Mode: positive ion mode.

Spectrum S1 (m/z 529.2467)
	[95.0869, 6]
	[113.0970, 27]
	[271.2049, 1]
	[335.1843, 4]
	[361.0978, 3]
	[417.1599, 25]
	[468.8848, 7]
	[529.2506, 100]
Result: Ion formula probably C32H37N2O3S+. This scan alone may not settle the call. Retention 3.4 min.

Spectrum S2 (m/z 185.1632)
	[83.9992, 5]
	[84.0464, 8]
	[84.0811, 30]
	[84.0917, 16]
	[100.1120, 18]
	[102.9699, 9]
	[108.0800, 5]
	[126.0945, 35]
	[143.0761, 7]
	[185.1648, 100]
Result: Ion formula probably C10H21N2O+. This scan alone may not settle the call. Retention 3.7 min.

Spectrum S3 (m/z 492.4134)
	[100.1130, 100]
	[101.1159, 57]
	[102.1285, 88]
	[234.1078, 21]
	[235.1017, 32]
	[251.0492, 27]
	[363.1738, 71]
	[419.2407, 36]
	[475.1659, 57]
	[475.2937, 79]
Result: Low-mass fragments fit 102.1285 C6H16N+, 100.1130 C6H14N+. Retention 3.4 min.

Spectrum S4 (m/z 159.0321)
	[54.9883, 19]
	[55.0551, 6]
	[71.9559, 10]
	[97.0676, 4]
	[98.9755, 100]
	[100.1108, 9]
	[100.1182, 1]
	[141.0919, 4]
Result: Reads as inorganic or metal-containing ion. Retention 3.6 min.

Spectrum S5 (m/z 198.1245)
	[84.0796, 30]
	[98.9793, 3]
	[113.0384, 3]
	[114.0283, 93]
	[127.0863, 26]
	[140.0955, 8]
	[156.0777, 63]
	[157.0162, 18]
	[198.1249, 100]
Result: Losses from the precursor: C3H6 to 156.0777. Ion formula probably C9H16N3O2+. The call may need more than this one scan. Retention 3.4 min.

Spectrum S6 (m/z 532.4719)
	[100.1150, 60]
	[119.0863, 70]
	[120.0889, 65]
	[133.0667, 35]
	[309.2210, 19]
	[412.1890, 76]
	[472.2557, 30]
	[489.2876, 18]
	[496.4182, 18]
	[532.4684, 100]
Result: Low-mass fragments fit 119.0863 C9H11+. Retention 3.3 min.

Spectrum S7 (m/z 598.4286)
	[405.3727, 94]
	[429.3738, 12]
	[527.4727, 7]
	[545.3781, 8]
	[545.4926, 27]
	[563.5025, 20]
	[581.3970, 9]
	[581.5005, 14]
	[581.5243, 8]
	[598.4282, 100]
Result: Likely formula C33H56O8 ([M+NH4]+, ion C33H60NO8+). This scan alone may not settle the call. Retention 3.9 min.
Possible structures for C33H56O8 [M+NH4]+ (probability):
  CCCCCCCCCCCCCCCCCCCCCc1cc(O)cc(OC2OC(C(=O)O)C(O)C(O)C2O)c1 (in silico) (17%)
  not listed (83%)

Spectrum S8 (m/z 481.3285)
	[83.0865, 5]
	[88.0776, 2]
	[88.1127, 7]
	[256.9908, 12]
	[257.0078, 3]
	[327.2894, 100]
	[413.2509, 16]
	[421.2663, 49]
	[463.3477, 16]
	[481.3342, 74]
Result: Low-mass fragments fit 88.1127 C5H14N+, 83.0865 C6H11+. Retention 3.7 min.

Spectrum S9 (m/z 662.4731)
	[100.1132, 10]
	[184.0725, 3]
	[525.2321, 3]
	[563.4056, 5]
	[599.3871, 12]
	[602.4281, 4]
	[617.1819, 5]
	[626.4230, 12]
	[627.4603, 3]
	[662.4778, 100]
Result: Low-mass fragments fit 100.1132 C6H14N+. Retention 3.9 min.

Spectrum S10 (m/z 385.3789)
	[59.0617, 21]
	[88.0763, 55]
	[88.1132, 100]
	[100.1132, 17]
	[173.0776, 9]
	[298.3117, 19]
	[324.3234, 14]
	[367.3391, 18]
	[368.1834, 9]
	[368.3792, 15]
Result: Low-mass fragments fit 100.1132 C6H14N+, 88.1132 C5H14N+, 88.0763 C4H10NO+. Formula candidates: C23H49N2O2+ (40% of fragment height). Retention 3.6 min.

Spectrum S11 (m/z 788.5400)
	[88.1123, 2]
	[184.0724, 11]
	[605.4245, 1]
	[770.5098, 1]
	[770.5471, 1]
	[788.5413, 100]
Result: Likely formula C42H78NO10P ([M+H]+, ion C42H79NO10P+). Retention 3.8 min.

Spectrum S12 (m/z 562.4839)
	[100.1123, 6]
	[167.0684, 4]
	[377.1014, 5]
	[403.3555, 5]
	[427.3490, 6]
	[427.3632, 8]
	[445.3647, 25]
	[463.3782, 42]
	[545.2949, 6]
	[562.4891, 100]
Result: Formula candidates: C35H64NO4+ (53% of fragment height). If right, neutral C35H63NO4, [M+H]+. Assuming C35H64NO4+: peaks explained: 463.3782 C29H51O4+, 445.3647 C29H49O3+, 100.1123 C6H14N+. Retention 3.6 min.

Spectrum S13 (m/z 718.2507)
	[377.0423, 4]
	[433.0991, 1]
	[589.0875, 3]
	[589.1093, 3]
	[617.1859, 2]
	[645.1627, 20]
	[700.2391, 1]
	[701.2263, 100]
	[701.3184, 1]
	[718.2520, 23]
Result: Losses from the precursor: NH3 to 701.2263. Formula candidates: C26H44N3O20+ (96% of fragment height). Retention 3.8 min.

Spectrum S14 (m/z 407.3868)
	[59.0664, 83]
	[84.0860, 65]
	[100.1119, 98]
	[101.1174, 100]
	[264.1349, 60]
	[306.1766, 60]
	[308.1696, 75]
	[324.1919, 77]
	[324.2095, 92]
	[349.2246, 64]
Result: Low-mass fragments fit 100.1119 C6H14N+. Retention 3.7 min.

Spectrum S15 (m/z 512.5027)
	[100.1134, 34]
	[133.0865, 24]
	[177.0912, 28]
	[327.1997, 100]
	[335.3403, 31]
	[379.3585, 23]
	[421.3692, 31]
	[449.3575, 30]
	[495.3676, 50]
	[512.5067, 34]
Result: Low-mass fragments fit 133.0865 C6H13O3+. Retention 3.7 min.

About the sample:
Source: Homo sapiens
Clinical group: scleroderma, low risk of PAH
Method: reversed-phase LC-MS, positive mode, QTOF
Treatment: rest
Material: plasma
Title: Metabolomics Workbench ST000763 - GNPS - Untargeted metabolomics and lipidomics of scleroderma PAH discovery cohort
